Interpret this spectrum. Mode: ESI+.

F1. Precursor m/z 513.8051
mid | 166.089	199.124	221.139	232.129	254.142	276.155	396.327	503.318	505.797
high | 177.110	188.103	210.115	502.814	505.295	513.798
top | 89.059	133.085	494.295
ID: Fragments with one fitting formula: 89.059 C4H9O2+. Possible markers: 89.059 (polyethylene glycol unit). Observed at 3.5 min.

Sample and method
Organism: Homo sapiens
Mass spectrometer: maXis
Study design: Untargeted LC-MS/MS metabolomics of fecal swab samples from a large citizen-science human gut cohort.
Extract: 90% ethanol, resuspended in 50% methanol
Material: feces
Clinical group: unhealthy (not otherwise specified)
Title: AmericanGut3K dataset
